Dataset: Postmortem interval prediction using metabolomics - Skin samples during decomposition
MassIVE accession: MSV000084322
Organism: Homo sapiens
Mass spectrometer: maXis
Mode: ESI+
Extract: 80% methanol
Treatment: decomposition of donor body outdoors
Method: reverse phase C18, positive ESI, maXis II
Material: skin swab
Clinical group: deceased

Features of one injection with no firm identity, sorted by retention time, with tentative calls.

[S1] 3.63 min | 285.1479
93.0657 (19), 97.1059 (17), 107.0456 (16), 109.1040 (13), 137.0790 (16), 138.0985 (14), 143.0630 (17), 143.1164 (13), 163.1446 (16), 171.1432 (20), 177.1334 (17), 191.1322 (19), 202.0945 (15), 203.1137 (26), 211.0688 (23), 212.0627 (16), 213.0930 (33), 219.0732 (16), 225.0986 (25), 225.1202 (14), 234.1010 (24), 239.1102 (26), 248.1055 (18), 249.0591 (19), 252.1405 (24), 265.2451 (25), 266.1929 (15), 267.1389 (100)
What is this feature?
Ion formula probably C18H21O3+. Some main peaks are unassigned, so the spectrum may be mixed.

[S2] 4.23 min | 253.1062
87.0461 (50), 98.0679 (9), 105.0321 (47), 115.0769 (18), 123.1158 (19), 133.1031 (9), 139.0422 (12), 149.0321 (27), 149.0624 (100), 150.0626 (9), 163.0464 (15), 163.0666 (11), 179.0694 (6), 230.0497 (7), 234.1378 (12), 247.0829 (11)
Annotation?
Ion formula C13H17O5+; adduct and structure open. This scan alone may not settle the call. Some main peaks are unassigned, so the spectrum may be mixed.

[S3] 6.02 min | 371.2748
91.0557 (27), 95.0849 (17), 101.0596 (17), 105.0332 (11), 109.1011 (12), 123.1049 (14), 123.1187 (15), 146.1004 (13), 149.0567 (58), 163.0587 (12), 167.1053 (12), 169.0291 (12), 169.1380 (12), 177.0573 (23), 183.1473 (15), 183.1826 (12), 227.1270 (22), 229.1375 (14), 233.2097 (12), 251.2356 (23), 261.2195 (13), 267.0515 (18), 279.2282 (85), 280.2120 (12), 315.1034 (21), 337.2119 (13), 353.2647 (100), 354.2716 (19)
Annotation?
Ion formula probably C21H39O5+. This scan alone may not settle the call.

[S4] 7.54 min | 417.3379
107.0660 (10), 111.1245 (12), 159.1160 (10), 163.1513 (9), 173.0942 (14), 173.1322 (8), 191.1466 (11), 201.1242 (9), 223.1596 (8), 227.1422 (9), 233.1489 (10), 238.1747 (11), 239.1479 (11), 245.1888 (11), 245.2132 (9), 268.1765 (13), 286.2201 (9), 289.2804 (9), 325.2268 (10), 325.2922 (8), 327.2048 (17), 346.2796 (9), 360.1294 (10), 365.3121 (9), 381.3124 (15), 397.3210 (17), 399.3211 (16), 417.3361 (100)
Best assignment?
Ion formula probably C27H45O3+. This scan alone may not settle the call.

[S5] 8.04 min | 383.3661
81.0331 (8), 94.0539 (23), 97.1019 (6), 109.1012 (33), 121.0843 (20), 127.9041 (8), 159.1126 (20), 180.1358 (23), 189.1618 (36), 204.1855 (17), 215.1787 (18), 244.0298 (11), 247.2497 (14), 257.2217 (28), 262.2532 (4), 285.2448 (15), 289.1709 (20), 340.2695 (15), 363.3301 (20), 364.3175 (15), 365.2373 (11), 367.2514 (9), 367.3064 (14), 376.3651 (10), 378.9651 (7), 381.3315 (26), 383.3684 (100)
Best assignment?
By mass alone: 121.0843 C5H13O3+, 97.1019 C7H13+.
